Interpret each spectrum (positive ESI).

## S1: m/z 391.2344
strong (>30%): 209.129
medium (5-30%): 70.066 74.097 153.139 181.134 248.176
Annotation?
Formula candidates: C20H31N4O4+ (64% of fragment height). Top candidate: [M+H]+ of C20H30N4O4. Assuming C20H31N4O4+: fragments: 248.176 C14H22N3O+, 209.129 C11H17N2O2+, 181.134 C10H17N2O+, 153.139 C9H17N2+, 74.097 C4H12N+, 70.066 C4H8N+. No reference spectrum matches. Retention time: 2.5 min.

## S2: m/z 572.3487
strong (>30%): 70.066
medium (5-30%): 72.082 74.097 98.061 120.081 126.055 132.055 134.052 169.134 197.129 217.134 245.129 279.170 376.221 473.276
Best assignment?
Fragments with one fitting formula: 169.134 C9H17N2O+, 126.055 C6H8NO2+, 120.081 C8H10N+, 98.061 C5H8NO+. No confident formula. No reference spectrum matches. Retention time: 2.5 min.

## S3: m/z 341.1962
strong (>30%): 159.092 [C10H11N2+] 171.092 [C11H11N2+] 341.198 [precursor]
medium (5-30%): 86.097 [C5H12N+] 183.092 [C12H11N2+] 196.115 200.118 [C12H14N3+] 256.108 [C14H14N3O2+] 303.333 324.171 [C19H22N3O2+]
weak (<5%): 69.070 [C5H9+] 74.097 [C4H12N+] 84.045 [C4H6NO+] 145.006 155.118 [C8H15N2O+] 195.114 [C10H15N2O2+] 219.113 [C12H15N2O2+] 228.113 [C13H14N3O+]
What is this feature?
Likely formula C19H24N4O2 ([M+H]+, ion C19H25N4O2+). (p = 0.84). Retention time: 2.5 min.

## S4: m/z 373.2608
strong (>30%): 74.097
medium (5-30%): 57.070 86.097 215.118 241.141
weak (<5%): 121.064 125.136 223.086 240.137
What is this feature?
Fragments with one fitting formula: 86.097 C5H12N+, 57.070 C4H9+. No confident formula. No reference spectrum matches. Retention time: 2.5 min.

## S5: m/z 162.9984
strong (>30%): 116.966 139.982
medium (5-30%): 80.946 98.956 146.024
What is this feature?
Reads as inorganic or metal-containing ion. (p = 0.80). Retention time: 2.5 min.

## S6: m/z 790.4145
strong (>30%): 70.066 [C4H8N+] 229.155 [C11H21N2O3+] 383.229
medium (5-30%): 120.081 [C8H10N+] 127.087 [C6H11N2O+] 136.076 [C8H10NO+] 155.081 [C7H11N2O2+] 217.134 [C13H17N2O+] 233.129 [C13H17N2O2+] 245.129 [C14H17N2O2+] 261.123 [C14H17N2O3+] 286.176 [C13H24N3O4+] 790.413 [precursor]
weak (<5%): 408.191 530.300
Best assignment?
Tentatively CCC(C)C(NC(=O)C1CCCN1C(=O)CNC(=O)C1CCCN1C(=O)C(Cc1ccccc1)NC(=O)C1CCCN1C(=O)C(N)Cc1ccc(O)cc1)C(=O)O or a related isomer (C41H55N7O9, [M+H]+). (p = 0.70). Retention time: 2.5 min.
Structure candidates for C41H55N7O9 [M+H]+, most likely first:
CCC(C)C(NC(=O)C1CCCN1C(=O)CNC(=O)C1CCCN1C(=O)C(Cc1ccccc1)NC(=O)C1CCCN1C(=O)C(N)Cc1ccc(O)cc1)C(=O)O (70%)
CC(C)CC(NC(=O)C1CCCN1C(=O)CNC(=O)C1CCCN1C(=O)C(Cc1ccccc1)NC(=O)C1CCCN1C(=O)C(N)Cc1ccc(O)cc1)C(=O)O (in silico) (3%)
something else (27%)

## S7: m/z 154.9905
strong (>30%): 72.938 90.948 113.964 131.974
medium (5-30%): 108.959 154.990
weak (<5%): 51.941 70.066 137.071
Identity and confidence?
Reads as inorganic or metal-containing ion. (p = 0.80). Retention time: 2.6 min.

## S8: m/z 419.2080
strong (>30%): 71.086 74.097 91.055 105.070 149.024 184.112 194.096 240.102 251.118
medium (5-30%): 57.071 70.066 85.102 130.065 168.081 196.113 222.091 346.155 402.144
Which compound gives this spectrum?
Formula candidates: C24H27N4O3+ (82% of fragment height). Top candidate: [M+H]+ of C24H26N4O3. Assuming C24H27N4O3+: fragment formulas: 346.155 C21H20N3O2+, 251.118 C16H15N2O+, 240.102 C15H14NO2+, 222.091 C15H12NO+, 196.113 C14H14N+, 194.096 C14H12N+, 184.112 C13H14N+, 168.081 C12H10N+, 149.024 C8H5O3+, 130.065 C9H8N+, 105.070 C8H9+, 91.055 C7H7+, 85.102 C6H13+, 74.097 C4H12N+, 71.086 C5H11+, 70.066 C4H8N+, 57.071 C4H9+. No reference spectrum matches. Retention time: 2.6 min.

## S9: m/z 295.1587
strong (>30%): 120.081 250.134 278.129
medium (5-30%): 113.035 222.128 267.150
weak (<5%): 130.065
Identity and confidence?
Fragments with one fitting formula: 120.081 C8H10N+. Commonly read as 120.081 (phenylalanine immonium), though other structures fit. No confident formula. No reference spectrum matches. Retention time: 2.6 min.

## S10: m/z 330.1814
strong (>30%): 91.055 [C7H7+] 330.182 [precursor]
medium (5-30%): 60.082 [C3H10N+] 70.066 [C4H8N+] 215.118 [C13H15N2O+] 243.113 [C14H15N2O2+]
Identity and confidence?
Ion formula probably C18H24N3O3+. (p = 0.84). Retention time: 2.6 min.

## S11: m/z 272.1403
strong (>30%): 126.092 [C7H12NO+] 254.129 [C15H16N3O+] 272.140 [precursor]
medium (5-30%): 98.097 [C6H12N+] 100.076 [C5H10NO+] 173.071 [C10H9N2O+] 254.102
Best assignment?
Ion formula probably C15H18N3O2+. (p = 0.71). Retention time: 2.6 min.
Structure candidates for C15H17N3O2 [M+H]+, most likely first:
CC(c1nc2ccccc2c(=O)[nH]1)N1CCCCC1=O (in silico) (11%)
something else (89%)

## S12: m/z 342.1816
strong (>30%): 70.066 [C4H8N+] 183.092 [C12H11N2+] 217.134 [C13H17N2O+] 342.182 [precursor]
medium (5-30%): 74.097 [C4H12N+] 134.060 [C8H8NO+] 181.134 [C10H17N2O+] 197.092 [C9H13N2O3+] 245.129 [C14H17N2O2+] 285.113 296.177 [C18H22N3O+]
weak (<5%): 86.097 [C5H12N+] 130.066 [C9H8N+] 144.082 [C10H10N+] 161.071 [C9H9N2O+] 211.088 [C13H11N2O+] 283.108 [C16H15N2O3+] 319.051
Annotation?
Likely formula C19H23N3O3 ([M+H]+, ion C19H24N3O3+). (p = 0.81). Retention time: 2.7 min.

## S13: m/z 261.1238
strong (>30%): 70.066 [C4H8N+] 120.081 [C8H10N+] 136.076 [C8H10NO+] 261.123 [precursor]
medium (5-30%): 86.097 [C5H12N+] 91.055 [C7H7+] 98.060 [C5H8NO+] 105.034 [C7H5O+] 107.050 [C7H7O+] 114.092 [C6H12NO+] 154.074 155.082 [C7H11N2O2+] 188.144 215.118 [C13H15N2O+] 216.138 233.130 [C13H17N2O2+] 233.165 244.112
Which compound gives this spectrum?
[M+H]+ of C14H16N2O3; probably cyclo(tyrosyl-prolyl), O=C1NC(Cc2ccc(O)cc2)C(=O)N2CCCC12 or a near isomer. Likely class: Carboxylic acids and derivatives. (p = 0.89). Retention time: 2.7 min.
Structure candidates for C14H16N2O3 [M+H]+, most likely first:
cyclo(tyrosyl-prolyl), O=C1NC(Cc2ccc(O)cc2)C(=O)N2CCCC12 (89%)
O=C1NC2CCCN(C2=O)C1Cc1ccc(O)cc1 (6%)
something else (5%)

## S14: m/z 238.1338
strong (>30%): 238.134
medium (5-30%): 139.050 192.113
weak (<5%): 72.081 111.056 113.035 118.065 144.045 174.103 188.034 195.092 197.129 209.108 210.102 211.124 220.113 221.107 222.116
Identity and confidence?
Mass differences fit NH3 to 221.107, HCN to 211.124, C2H4 to 210.102. Fragments with one fitting formula: 118.065 C8H8N+, 72.081 C4H10N+. No confident formula. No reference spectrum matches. Retention time: 2.7 min.

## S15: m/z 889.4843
strong (>30%): 70.066 [C4H8N+] 155.082 [C7H11N2O2+] 229.155 [C11H21N2O3+] 383.228 [C17H35O9+]
medium (5-30%): 72.081 [C4H10N+] 120.081 [C8H10N+] 127.087 [C6H11N2O+] 136.076 [C8H10NO+] 183.150 [C10H19N2O+] 217.134 [C13H17N2O+] 235.143 [C11H17N5O+•] 245.129 [C14H17N2O2+] 263.139 [C12H17N5O2+•] 286.175 [C11H22N6O3+•] 627.349
weak (<5%): 303.346 337.223 [C16H33O7+] 530.302 [C32H40N3O4+]
Identity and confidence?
Tentatively CCC(C)C(NC(=O)C1CCCN1C(=O)CNC(=O)C1CCCN1C(=O)C(Cc1ccccc1)NC(=O)C1CCCN1C(=O)C(Cc1ccc(O)cc1)NC(=O)C(N)C(C)C)C(=O)O or a related isomer (C46H64N8O10, [M+H]+). (p = 0.52). Retention time: 2.7 min.
Structure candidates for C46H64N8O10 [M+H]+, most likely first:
CCC(C)C(NC(=O)C1CCCN1C(=O)CNC(=O)C1CCCN1C(=O)C(Cc1ccccc1)NC(=O)C1CCCN1C(=O)C(Cc1ccc(O)cc1)NC(=O)C(N)C(C)C)C(=O)O (23%)
CCC(C)C(NC(=O)C1CCCN1C(=O)CNC(=O)C1CCCN1C(=O)C(Cc1ccccc1)NC(=O)C1CCCN1C(=O)C(NC(=O)C(N)Cc1ccc(O)cc1)C(C)C)C(=O)O (in silico) (3%)
something else (74%)

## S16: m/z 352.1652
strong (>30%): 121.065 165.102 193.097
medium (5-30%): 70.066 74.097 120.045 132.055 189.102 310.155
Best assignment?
Fragments with one fitting formula: 165.102 C9H13N2O+, 132.055 C7H6N3+, 121.065 C8H9O+, 74.097 C4H12N+. No confident formula. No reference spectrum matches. Retention time: 2.7 min.

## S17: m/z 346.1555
strong (>30%): 169.076 [C11H9N2+] 215.082 [C12H11N2O2+]
medium (5-30%): 130.066 [C9H8N+] 144.081 [C10H10N+] 145.076 [C9H9N2+] 159.092 [C10H11N2+] 203.081 [C11H11N2O2+] 269.107 [C19H13N2+] 283.123 [C20H15N2+] 285.140 [C20H17N2+]
weak (<5%): 168.081 [C12H10N+] 346.154 [precursor]
What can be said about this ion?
[M+H]+ of C21H19N3O2; best candidate, uncertain: O=C(O)C1Cc2c([nH]c3ccccc23)C(Cc2c[nH]c3ccccc23)N1. Likely class: Harmala alkaloids. (p = 0.64). Retention time: 2.7 min.
Structure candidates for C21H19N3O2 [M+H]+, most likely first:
O=C(O)C1Cc2c([nH]c3ccccc23)C(Cc2c[nH]c3ccccc23)N1 (64%)
O=C(O)C1Cc2c([nH]c3ccccc23)C(Cc2cc3ccccc3[nH]2)N1 (4%)
something else (32%)

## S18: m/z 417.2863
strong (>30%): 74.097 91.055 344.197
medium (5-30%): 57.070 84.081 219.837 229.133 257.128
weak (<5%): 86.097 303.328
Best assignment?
Fragments with one fitting formula: 91.055 C7H7+, 57.070 C4H9+. Commonly read as 91.055 (benzyl or tropylium), though other structures fit. No confident formula. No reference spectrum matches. Retention time: 2.7 min.

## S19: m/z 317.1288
strong (>30%): 169.076 [C11H9N2+] 317.129 [precursor]
medium (5-30%): 70.066 [C4H8N+] 103.055 [C8H7+] 107.049 [C7H7O+] 121.065 [C8H9O+] 131.049 [C9H7O+] 155.082 163.112 192.138 214.086 [C13H12NO2+] 257.108 [C18H13N2+] 299.117
weak (<5%): 74.097 79.055 [C6H7+] 91.055 [C7H7+] 98.061 [C5H8NO+] 130.065 [C9H8N+]
What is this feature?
Ion formula probably C20H17N2O2+. A better scan would help confirm this. (p = 0.80). Retention time: 2.7 min.

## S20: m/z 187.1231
strong (>30%): 144.081 [C10H10N+] 170.060 187.123 [precursor]
medium (5-30%): 132.081 [C9H10N+] 159.092 [C10H11N2+] 172.100 [C11H12N2+•]
weak (<5%): 130.065 [C9H8N+] 142.065 [C10H8N+] 158.084 160.112 [C11H14N+] 170.095
What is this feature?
The ion is C12H15N2+. (p = 0.99). Retention time: 2.8 min.

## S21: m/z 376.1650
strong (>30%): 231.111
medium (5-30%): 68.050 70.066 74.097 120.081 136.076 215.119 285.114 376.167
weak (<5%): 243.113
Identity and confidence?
Fragments with one fitting formula: 136.076 C8H10NO+, 120.081 C8H10N+. No confident formula. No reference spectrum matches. Retention time: 2.8 min.

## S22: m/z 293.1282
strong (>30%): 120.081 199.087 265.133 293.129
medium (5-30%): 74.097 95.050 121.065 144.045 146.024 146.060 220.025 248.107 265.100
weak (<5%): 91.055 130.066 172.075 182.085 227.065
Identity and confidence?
Mass differences fit CO to 265.133, CH3NO to 248.107. Formula candidates: C18H17N2O2+ (85% of fragment height). Top candidate: [M+H]+ of C18H16N2O2. Assuming C18H17N2O2+: assigned ions: 265.133 C17H17N2O+, 248.107 C17H14NO+, 199.087 C12H11N2O+, 172.075 C11H10NO+, 146.060 C9H8NO+, 144.045 C9H6NO+, 130.066 C9H8N+, 121.065 C8H9O+, 120.081 C8H10N+, 95.050 C6H7O+, 91.055 C7H7+. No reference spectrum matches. Retention time: 2.8 min.

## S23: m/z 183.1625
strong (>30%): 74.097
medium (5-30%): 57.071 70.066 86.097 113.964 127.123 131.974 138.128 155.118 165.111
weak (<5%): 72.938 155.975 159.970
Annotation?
Fragments with one fitting formula: 138.128 C9H16N+, 127.123 C7H15N2+, 86.097 C5H12N+. No confident formula. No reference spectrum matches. Retention time: 2.8 min.

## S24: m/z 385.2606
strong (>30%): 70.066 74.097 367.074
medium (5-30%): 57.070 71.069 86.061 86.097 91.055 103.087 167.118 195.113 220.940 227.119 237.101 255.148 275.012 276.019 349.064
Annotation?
Fragments with one fitting formula: 167.118 C9H15N2O+, 103.087 C4H11N2O+, 91.055 C7H7+, 86.097 C5H12N+, 86.061 C4H8NO+, 57.070 C4H9+. No confident formula. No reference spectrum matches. Retention time: 2.8 min.

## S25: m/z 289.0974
strong (>30%): 243.092 [C17H11N2+] 261.102 [C17H13N2O+] 289.097 [precursor]
Identity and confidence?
[M+H]+ of C18H12N2O2; best candidate, uncertain: 1-phenyl-9H-pyrido[3,4-b]indole-3-carboxylic acid, O=C(O)c1cc2c([nH]c3ccccc32)c(-c2ccccc2)n1. (p = 0.51). Retention time: 2.8 min.
Structure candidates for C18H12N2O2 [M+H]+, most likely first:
1-phenyl-9H-pyrido[3,4-b]indole-3-carboxylic acid, O=C(O)c1cc2c([nH]c3ccccc32)c(-c2ccccc2)n1 (51%)
something else (49%)

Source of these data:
Species: Bacillus subtilis
Sample: treatment: asulam
Data set: ChemProp2-Xenobiotic Metabolism
Accession: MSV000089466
